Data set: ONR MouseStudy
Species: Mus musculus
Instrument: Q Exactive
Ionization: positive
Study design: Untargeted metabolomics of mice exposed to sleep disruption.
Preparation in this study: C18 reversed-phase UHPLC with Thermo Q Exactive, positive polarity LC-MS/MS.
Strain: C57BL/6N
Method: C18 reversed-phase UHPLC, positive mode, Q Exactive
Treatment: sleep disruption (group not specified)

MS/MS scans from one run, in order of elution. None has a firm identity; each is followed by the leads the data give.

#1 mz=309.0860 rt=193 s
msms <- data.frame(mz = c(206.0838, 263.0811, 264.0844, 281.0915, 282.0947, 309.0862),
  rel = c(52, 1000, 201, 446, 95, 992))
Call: Likely Flazin, O=C(O)c1cc2c([nH]c3ccccc32)c(-c2ccc(CO)o2)n1 (C17H12N2O4, [M+H]+). Estimated probability 0.75.
Chance of each structure for C17H12N2O4 [M+H]+: Flazin, O=C(O)c1cc2c([nH]c3ccccc32)c(-c2ccc(CO)o2)n1 (0.75) | something else (0.25)
Fragment ions: 263.0811 C16H11N2O2+ (CH2O2 lost) | 281.0915 C16H13N2O3+ (CO lost) | 309.0862 C17H13N2O4+ (precursor)

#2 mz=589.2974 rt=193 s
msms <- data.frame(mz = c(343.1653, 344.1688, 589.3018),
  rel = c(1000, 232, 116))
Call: Tentatively C=CC1=C(C)C(CC2=NC(=Cc3[nH]c(CC4NC(=O)C(C)=C4CC)c(C)c3CCC(=O)O)C(CCC(=O)O)=C2C)NC1=O (C33H40N4O6, [M+H]+). Class: Tetrapyrroles and derivatives. Estimated probability 0.54.
Chance of each structure for C33H40N4O6 [M+H]+: C=CC1=C(C)C(CC2=NC(=Cc3[nH]c(CC4NC(=O)C(C)=C4CC)c(C)c3CCC(=O)O)C(CCC(=O)O)=C2C)NC1=O (0.54) | something else (0.46)
Fragment ions: 343.1653 C19H23N2O4+ | 589.3018 C33H41N4O6+ (precursor)

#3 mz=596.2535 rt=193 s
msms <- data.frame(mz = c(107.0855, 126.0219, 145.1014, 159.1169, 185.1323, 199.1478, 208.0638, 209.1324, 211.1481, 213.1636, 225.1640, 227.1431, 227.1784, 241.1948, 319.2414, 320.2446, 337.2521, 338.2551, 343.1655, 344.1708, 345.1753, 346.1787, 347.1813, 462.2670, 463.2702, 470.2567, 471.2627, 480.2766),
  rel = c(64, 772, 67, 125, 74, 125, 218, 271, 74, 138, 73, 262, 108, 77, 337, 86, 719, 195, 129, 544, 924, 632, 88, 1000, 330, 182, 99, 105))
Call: [M+H]+ of C26H45NO10S2; a weak lead is 3-Sulfocholyltaurine, CC(CCC(=O)NCCS(=O)(=O)O)C1CCC2C3C(O)CC4CC(OS(=O)(=O)O)CCC4(C)C3CC(O)C12C or something close to it. Class: Steroids and steroid derivatives. Estimated probability 0.52.
Chance of each structure for C26H45NO10S2 [M+H]+: 3-Sulfocholyltaurine, CC(CCC(=O)NCCS(=O)(=O)O)C1CCC2C3C(O)CC4CC(OS(=O)(=O)O)CCC4(C)C3CC(O)C12C (0.14) | CC(CCC(=O)NCCS(=O)(=O)O)C1CCC2C3C(OS(=O)(=O)O)CC4CC(O)CCC4(C)C3CC(O)C12C (0.06) | CC(CCC(=O)NCCS(=O)(=O)O)C1CCC2C3C(OS(=O)(=O)O)C(O)C4CC(O)CCC4(C)C3CCC12C (0.03) | something else (0.77)
Fragment ions: 107.0855 C8H11+ | 126.0219 C2H8NO3S+ | 145.1014 C11H13+ | 159.1169 C12H15+ | 185.1323 C14H17+ | 199.1478 C15H19+ | 208.0638 C7H14NO4S+ | 209.1324 C16H17+ | 211.1481 C16H19+ | 213.1636 C16H21+ | 225.1640 C17H21+ | 227.1431 C16H19O+ | 227.1784 C17H23+ | 241.1948 C18H25+ | 319.2414 C24H31+ | 337.2521 C24H33O+ | 462.2670 C22H40NO9+ (C4H6OS2 lost) | 470.2567 C24H40NO6S+ (C2H6O4S lost)

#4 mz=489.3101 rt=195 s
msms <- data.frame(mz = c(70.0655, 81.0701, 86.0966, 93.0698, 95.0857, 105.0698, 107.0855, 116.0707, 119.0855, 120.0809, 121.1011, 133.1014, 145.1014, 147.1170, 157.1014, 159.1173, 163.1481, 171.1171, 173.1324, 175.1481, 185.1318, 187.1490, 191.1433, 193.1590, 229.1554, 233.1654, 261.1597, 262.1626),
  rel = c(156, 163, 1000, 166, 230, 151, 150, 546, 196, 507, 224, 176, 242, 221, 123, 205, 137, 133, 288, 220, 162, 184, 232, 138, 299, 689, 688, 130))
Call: Tentative composition C26H41N4O5+. A better scan would help confirm this. Estimated probability 0.71.
Fragment ions: 70.0655 C4H8N+ | 81.0701 C6H9+ | 86.0966 C5H12N+ | 93.0698 C7H9+ | 95.0857 C7H11+ | 105.0698 C8H9+ | 107.0855 C8H11+ | 116.0707 C5H10NO2+ | 119.0855 C9H11+ | 120.0809 C8H10N+ | 145.1014 C11H13+ | 147.1170 C11H15+ | 157.1014 C12H13+ | 159.1173 C12H15+ | 163.1481 C12H19+ | 171.1171 C13H15+ | 173.1324 C13H17+ | 175.1481 C13H19+ | 185.1318 C14H17+ | 187.1490 C14H19+ | 191.1433 C13H19O+ | 193.1590 C13H21O+ | 229.1554 C11H21N2O3+ | 233.1654 C14H21N2O+ | 261.1597 C15H21N2O2+

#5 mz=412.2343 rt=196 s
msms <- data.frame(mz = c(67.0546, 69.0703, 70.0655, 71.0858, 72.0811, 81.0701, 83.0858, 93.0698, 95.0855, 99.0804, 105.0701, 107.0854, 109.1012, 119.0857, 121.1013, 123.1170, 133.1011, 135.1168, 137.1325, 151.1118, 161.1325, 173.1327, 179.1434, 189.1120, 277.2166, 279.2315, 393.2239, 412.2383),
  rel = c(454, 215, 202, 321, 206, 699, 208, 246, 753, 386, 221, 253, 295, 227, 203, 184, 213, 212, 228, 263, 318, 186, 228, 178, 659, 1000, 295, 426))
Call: The ion is C18H38NO7S+. Estimated probability 0.90.
Fragment ions: 67.0546 C5H7+ | 69.0703 C5H9+ | 71.0858 C5H11+ | 81.0701 C6H9+ | 83.0858 C6H11+ | 93.0698 C7H9+ | 95.0855 C7H11+ | 99.0804 C6H11O+ | 105.0701 C8H9+ | 107.0854 C8H11+ | 109.1012 C8H13+ | 119.0857 C9H11+ | 123.1170 C9H15+ | 135.1168 C10H15+ | 137.1325 C10H17+ | 151.1118 C10H15O+ | 161.1325 C12H17+ | 173.1327 C13H17+ | 179.1434 C12H19O+ | 189.1120 C9H17O4+ | 412.2383 C18H38NO7S+ (precursor)

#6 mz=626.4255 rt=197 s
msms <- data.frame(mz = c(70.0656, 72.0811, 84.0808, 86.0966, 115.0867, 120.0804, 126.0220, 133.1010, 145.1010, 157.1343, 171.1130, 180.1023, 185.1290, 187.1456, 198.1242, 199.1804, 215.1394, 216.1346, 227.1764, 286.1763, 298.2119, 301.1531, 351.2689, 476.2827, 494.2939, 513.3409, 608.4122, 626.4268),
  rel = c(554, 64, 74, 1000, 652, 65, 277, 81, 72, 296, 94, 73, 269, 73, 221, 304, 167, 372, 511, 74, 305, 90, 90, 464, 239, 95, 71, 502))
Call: Likely formula C30H55N7O7 ([M+H]+, ion C30H56N7O7+). Estimated probability 0.70.
Fragment ions: 70.0656 C4H8N+ | 72.0811 C4H10N+ | 84.0808 C5H10N+ | 86.0966 C5H12N+ | 115.0867 C5H11N2O+ | 120.0804 C8H10N+ | 145.1010 C11H13+ | 157.1343 C8H17N2O+ | 171.1130 C8H15N2O2+ | 180.1023 C10H14NO2+ | 185.1290 C9H17N2O2+ | 198.1242 C9H16N3O2+ | 199.1804 C11H23N2O+ | 215.1394 C10H19N2O3+ | 216.1346 C9H18N3O3+ | 227.1764 C12H23N2O2+ | 298.2119 C15H28N3O3+ | 476.2827 C19H38N7O7+ (C11H18 lost) | 494.2939 C24H40N5O6+ (C6H16N2O lost) | 608.4122 C30H54N7O6+ (H2O lost) | 626.4268 C30H56N7O7+ (precursor)

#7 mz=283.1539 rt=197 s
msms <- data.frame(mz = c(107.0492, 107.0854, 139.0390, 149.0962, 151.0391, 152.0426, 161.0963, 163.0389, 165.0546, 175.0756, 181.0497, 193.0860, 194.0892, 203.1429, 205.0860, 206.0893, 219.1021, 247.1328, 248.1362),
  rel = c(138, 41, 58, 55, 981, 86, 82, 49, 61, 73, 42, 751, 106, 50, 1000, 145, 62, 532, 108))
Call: Likely formula C15H22O5 ([M+H]+, ion C15H23O5+). Estimated probability 0.88.
Fragment ions: 107.0492 C7H7O+ (C8H16O4 lost) | 107.0854 C8H11+ (C7H12O5 lost) | 139.0390 C7H7O3+ (C8H16O2 lost) | 149.0962 C10H13O+ (C5H10O4 lost) | 151.0391 C8H7O3+ (C7H16O2 lost) | 161.0963 C11H13O+ (C4H10O4 lost) | 165.0546 C9H9O3+ (C6H14O2 lost) | 181.0497 C9H9O4+ (C6H14O lost) | 193.0860 C11H13O3+ (C4H10O2 lost) | 203.1429 C14H19O+ (CH4O4 lost) | 205.0860 C12H13O3+ (C3H10O2 lost) | 219.1021 C13H15O3+ (C2H8O2 lost) | 247.1328 C15H19O3+ (2 H2O lost)

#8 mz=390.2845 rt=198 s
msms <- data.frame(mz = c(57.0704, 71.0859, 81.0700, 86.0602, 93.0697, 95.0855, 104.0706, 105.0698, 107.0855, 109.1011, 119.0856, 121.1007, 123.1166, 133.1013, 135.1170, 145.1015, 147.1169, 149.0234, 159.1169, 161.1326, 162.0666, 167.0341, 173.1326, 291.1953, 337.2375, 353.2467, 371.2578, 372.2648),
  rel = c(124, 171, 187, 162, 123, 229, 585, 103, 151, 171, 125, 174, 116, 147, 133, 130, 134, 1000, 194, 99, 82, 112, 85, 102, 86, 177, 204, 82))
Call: Tentative composition C20H40NO6+. The call may need more than this one scan. Estimated probability 0.59.
Fragment ions: 57.0704 C4H9+ | 71.0859 C5H11+ | 81.0700 C6H9+ | 93.0697 C7H9+ | 95.0855 C7H11+ | 105.0698 C8H9+ | 107.0855 C8H11+ | 109.1011 C8H13+ | 119.0856 C9H11+ | 123.1166 C9H15+ | 135.1170 C10H15+ | 145.1015 C11H13+ | 147.1169 C11H15+ | 149.0234 C8H5O3+ | 159.1169 C12H15+ | 161.1326 C12H17+ | 167.0341 C8H7O4+ | 173.1326 C13H17+ | 291.1953 C18H27O3+ (C2H13NO3 lost) | 337.2375 C20H33O4+ (2 H2O + NH3 lost)

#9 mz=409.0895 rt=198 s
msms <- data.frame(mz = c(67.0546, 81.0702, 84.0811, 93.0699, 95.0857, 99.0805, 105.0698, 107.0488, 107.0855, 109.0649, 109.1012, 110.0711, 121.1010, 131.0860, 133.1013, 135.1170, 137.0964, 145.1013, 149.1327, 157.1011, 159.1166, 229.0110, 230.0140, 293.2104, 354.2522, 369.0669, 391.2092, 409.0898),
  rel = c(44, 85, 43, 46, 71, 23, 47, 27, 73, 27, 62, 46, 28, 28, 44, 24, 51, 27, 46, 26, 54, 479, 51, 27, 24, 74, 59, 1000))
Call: Likely Cleomiscosin A, COc1cc(C2Oc3c(OC)cc4ccc(=O)oc4c3OC2CO)ccc1O or a close isomer (C20H18O8, [M+Na]+). Estimated probability 0.82.
Chance of each structure for C20H18O8 [M+Na]+: Cleomiscosin A, COc1cc(C2Oc3c(OC)cc4ccc(=O)oc4c3OC2CO)ccc1O (0.29) | Cleomiscosin B, COc1cc(C2Oc3c(c(OC)cc4ccc(=O)oc34)OC2CO)ccc1O (0.13) | something else (0.58)
Fragment ions: 67.0546 C5H7+ | 81.0702 C6H9+ | 93.0699 C7H9+ | 95.0857 C7H11+ | 99.0805 C6H11O+ | 105.0698 C8H9+ | 107.0488 C7H7O+ | 107.0855 C8H11+ | 109.0649 C7H9O+ | 109.1012 C8H13+ | 131.0860 C10H11+ | 137.0964 C9H13O+ | 145.1013 C11H13+ | 157.1011 C12H13+ | 159.1166 C12H15+ | 229.0110 C10H6NaO5+ (C10H12O3 lost) | 409.0898 C20H18NaO8+ (precursor)

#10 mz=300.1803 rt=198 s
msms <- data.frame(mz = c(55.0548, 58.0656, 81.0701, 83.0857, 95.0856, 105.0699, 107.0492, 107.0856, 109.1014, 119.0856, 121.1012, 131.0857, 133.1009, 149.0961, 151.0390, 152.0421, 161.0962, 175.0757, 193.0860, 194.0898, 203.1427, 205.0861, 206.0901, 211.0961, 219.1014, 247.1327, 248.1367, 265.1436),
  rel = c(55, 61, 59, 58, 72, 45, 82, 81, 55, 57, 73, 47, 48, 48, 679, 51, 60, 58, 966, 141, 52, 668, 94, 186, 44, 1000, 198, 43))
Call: Tentative composition C15H26NO5+. Estimated probability 0.69.
Fragment ions: 55.0548 C4H7+ | 81.0701 C6H9+ | 83.0857 C6H11+ | 95.0856 C7H11+ | 105.0699 C8H9+ (C7H17NO5 lost) | 107.0492 C7H7O+ (C8H19NO4 lost) | 107.0856 C8H11+ (C7H15NO5 lost) | 109.1014 C8H13+ (C7H13NO5 lost) | 119.0856 C9H11+ (C6H15NO5 lost) | 131.0857 C10H11+ (C5H15NO5 lost) | 149.0961 C10H13O+ (C5H13NO4 lost) | 151.0390 C8H7O3+ (C7H19NO2 lost) | 161.0962 C11H13O+ (C4H13NO4 lost) | 203.1427 C14H19O+ (CH7NO4 lost) | 205.0861 C12H13O3+ (C3H13NO2 lost) | 211.0961 C11H15O4+ (C4H11NO lost) | 219.1014 C13H15O3+ (C2H11NO2 lost) | 247.1327 C15H19O3+ (2 H2O + NH3 lost) | 265.1436 C15H21O4+ (H2O + NH3 lost)

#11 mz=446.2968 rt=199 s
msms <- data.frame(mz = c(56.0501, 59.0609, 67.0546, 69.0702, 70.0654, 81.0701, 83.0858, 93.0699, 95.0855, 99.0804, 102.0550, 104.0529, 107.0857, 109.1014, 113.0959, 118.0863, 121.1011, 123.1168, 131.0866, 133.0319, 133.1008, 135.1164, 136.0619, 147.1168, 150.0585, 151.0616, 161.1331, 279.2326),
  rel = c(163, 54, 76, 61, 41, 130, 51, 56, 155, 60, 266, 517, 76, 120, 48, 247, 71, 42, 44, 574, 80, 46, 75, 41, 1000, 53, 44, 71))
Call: Low-mass fragments fit 118.0863 C5H12NO2+, 109.1014 C8H13+, 107.0857 C8H11+, 102.0550 C4H8NO2+, 95.0855 C7H11+, 93.0699 C7H9+, 83.0858 C6H11+, 81.0701 C6H9+, 69.0702 C5H9+, 67.0546 C5H7+, 59.0609 C2H7N2+, 56.0501 C3H6N+. Formula: undetermined. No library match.

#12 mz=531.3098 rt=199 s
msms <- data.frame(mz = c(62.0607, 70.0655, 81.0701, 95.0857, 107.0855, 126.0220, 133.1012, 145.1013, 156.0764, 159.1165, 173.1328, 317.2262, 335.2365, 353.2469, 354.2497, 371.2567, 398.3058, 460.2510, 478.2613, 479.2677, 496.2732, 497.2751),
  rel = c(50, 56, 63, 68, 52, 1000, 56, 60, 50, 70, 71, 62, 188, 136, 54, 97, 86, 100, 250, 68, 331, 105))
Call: Tentative composition C26H47N2O7S+. Class: Steroids and steroid derivatives. Estimated probability 0.67.
Chance of each structure for C26H43NO7S [M+NH4]+: CC(CCC(=O)NCCS(=O)(=O)O)C1CCC2C3C(=O)C(O)C4CC(O)CCC4(C)C3CCC12C (in silico) (0.14) | something else (0.86)
Fragment ions: 62.0607 C2H8NO+ | 70.0655 C4H8N+ | 81.0701 C6H9+ | 95.0857 C7H11+ | 107.0855 C8H11+ | 126.0220 C2H8NO3S+ | 145.1013 C11H13+ | 159.1165 C12H15+ | 173.1328 C13H17+ | 371.2567 C24H35O3+ (C2H12N2O4S lost) | 460.2510 C26H38NO4S+ (H9NO3 lost) | 478.2613 C26H40NO5S+ (2 H2O + NH3 lost) | 496.2732 C26H42NO6S+ (H2O + NH3 lost)

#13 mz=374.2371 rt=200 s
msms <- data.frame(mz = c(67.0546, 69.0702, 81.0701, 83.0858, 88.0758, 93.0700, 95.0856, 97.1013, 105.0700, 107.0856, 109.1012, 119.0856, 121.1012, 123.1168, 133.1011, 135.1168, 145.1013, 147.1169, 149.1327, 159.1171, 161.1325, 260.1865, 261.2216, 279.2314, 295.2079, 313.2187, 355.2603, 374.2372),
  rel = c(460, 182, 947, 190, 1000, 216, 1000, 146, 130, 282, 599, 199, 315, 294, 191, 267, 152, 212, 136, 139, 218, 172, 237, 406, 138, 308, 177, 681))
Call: Low-mass fragments fit 161.1325 C12H17+, 159.1171 C12H15+, 149.1327 C11H17+, 147.1169 C11H15+, 145.1013 C11H13+, 135.1168 C10H15+, 123.1168 C9H15+, 119.0856 C9H11+, 109.1012 C8H13+, 107.0856 C8H11+, 105.0700 C8H9+, 97.1013 C7H13+, 95.0856 C7H11+, 93.0700 C7H9+, 88.0758 C4H10NO+, 83.0858 C6H11+, 81.0701 C6H9+, 69.0702 C5H9+, 67.0546 C5H7+. Ranked ion formulas (unconfirmed): C19H36NO4S+ (score 0.41, explains 96%). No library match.

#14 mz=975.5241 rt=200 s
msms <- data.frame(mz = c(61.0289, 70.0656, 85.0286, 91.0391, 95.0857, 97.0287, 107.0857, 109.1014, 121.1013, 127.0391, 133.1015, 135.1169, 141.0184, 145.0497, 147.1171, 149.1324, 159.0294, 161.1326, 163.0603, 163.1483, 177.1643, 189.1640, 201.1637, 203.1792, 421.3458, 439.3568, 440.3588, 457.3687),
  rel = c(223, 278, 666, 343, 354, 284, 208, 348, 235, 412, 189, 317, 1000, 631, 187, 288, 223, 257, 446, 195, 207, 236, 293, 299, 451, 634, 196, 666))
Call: Low-mass fragments fit 163.1483 C12H19+, 161.1326 C12H17+, 149.1324 C11H17+, 147.1171 C11H15+, 135.1169 C10H15+, 109.1014 C8H13+, 107.0857 C8H11+, 95.0857 C7H11+, 91.0391 C3H7O3+, 85.0286 C4H5O2+, 70.0656 C4H8N+, 61.0289 C2H5O2+. Possible markers: 70.0656 (proline immonium). Formula: undetermined. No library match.

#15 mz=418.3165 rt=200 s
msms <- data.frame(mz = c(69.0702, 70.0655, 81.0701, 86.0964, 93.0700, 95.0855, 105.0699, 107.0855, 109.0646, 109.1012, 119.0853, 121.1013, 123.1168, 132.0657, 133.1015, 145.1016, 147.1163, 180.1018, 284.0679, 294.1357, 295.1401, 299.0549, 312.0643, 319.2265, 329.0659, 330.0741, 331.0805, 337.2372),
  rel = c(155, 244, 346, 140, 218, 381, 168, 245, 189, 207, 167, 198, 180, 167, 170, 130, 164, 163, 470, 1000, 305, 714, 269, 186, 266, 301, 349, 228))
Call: Low-mass fragments fit 147.1163 C11H15+, 145.1016 C11H13+, 132.0657 C5H10NO3+, 123.1168 C9H15+, 119.0853 C9H11+, 109.1012 C8H13+, 107.0855 C8H11+, 105.0699 C8H9+, 95.0855 C7H11+, 93.0700 C7H9+, 86.0964 C5H12N+, 81.0701 C6H9+, 70.0655 C4H8N+, 69.0702 C5H9+. Possible markers: 70.0655 (proline immonium). Formula: undetermined. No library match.

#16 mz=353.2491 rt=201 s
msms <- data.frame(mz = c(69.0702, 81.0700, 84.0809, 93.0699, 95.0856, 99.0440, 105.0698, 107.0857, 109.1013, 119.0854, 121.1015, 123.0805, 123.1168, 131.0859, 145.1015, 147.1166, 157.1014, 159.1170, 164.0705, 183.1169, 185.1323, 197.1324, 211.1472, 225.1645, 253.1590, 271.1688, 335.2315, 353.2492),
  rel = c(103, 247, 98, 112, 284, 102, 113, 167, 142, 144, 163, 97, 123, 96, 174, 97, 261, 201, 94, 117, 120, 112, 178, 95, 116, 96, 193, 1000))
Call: Low-mass fragments fit 159.1170 C12H15+, 157.1014 C12H13+, 147.1166 C11H15+, 145.1015 C11H13+, 131.0859 C10H11+, 123.1168 C9H15+, 119.0854 C9H11+, 109.1013 C8H13+, 107.0857 C8H11+, 105.0698 C8H9+, 95.0856 C7H11+, 93.0699 C7H9+, 84.0809 C5H10N+, 81.0700 C6H9+, 69.0702 C5H9+. Possible markers: 84.0809 (lysine or pipecolate immonium). Formula: undetermined. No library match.

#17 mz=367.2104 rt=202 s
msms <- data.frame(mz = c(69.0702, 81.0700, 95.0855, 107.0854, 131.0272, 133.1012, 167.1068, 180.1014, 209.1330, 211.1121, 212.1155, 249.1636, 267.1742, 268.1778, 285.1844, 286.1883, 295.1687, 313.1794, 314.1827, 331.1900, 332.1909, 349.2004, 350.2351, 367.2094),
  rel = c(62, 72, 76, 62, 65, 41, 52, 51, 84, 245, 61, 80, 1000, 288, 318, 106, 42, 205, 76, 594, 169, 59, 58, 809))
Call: Likely formula C20H30O6 ([M+H]+, ion C20H31O6+). A better scan would help confirm this. Estimated probability 0.73.
Fragment ions: 69.0702 C5H9+ | 81.0700 C6H9+ | 95.0855 C7H11+ | 107.0854 C8H11+ | 167.1068 C10H15O2+ | 249.1636 C19H21+ (CH10O6 lost) | 267.1742 C19H23O+ (CH8O5 lost) | 285.1844 C19H25O2+ (CH6O4 lost) | 295.1687 C20H23O2+ (H8O4 lost) | 313.1794 C20H25O3+ (3 H2O lost) | 331.1900 C20H27O4+ (2 H2O lost) | 349.2004 C20H29O5+ (H2O lost) | 367.2094 C20H31O6+ (precursor)

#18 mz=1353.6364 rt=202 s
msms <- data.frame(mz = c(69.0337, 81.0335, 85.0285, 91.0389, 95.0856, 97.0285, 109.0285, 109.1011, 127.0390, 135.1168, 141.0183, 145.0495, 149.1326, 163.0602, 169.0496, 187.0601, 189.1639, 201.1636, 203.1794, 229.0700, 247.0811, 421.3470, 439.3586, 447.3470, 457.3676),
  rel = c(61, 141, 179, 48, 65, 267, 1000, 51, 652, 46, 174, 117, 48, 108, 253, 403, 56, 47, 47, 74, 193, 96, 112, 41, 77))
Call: Tentative composition C63H101O31+. Estimated probability 0.78.
Fragment ions: 69.0337 C4H5O+ | 81.0335 C5H5O+ | 85.0285 C4H5O2+ | 91.0389 C3H7O3+ | 95.0856 C7H11+ | 97.0285 C5H5O2+ | 109.0285 C6H5O2+ | 109.1011 C8H13+ | 127.0390 C6H7O3+ | 135.1168 C10H15+ | 141.0183 C6H5O4+ | 145.0495 C6H9O4+ | 149.1326 C11H17+ | 163.0602 C6H11O5+ | 169.0496 C8H9O4+ | 187.0601 C8H11O5+ | 189.1639 C14H21+ | 201.1636 C15H21+ | 203.1794 C15H23+ | 229.0700 C10H13O6+ | 247.0811 C10H15O7+ | 421.3470 C30H45O+ | 439.3586 C30H47O2+ | 447.3470 C28H47O4+ | 457.3676 C30H49O3+

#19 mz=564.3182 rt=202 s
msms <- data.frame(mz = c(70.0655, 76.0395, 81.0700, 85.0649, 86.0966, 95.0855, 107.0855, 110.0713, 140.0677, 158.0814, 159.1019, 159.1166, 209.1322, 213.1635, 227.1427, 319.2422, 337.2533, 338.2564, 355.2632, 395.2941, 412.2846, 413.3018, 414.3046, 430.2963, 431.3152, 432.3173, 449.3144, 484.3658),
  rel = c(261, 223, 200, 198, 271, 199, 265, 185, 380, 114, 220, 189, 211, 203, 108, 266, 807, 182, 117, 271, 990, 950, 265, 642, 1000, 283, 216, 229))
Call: Tentative composition C30H46NO9+. Estimated probability 0.53.
Fragment ions: 70.0655 C4H8N+ | 76.0395 C2H6NO2+ | 81.0700 C6H9+ | 85.0649 C5H9O+ | 86.0966 C5H12N+ | 95.0855 C7H11+ | 107.0855 C8H11+ | 158.0814 C7H12NO3+ | 159.1019 C8H15O3+ | 159.1166 C12H15+ | 209.1322 C16H17+ | 213.1635 C16H21+ | 227.1427 C16H19O+ | 319.2422 C24H31+ | 337.2533 C24H33O+ | 355.2632 C24H35O2+ | 395.2941 C27H39O2+ (C3H7NO7 lost) | 412.2846 C26H38NO3+ (C4H8O6 lost) | 430.2963 C26H40NO4+ (C4H6O5 lost) | 431.3152 C27H43O4+ (C3H3NO5 lost) | 449.3144 C26H43NO5+•
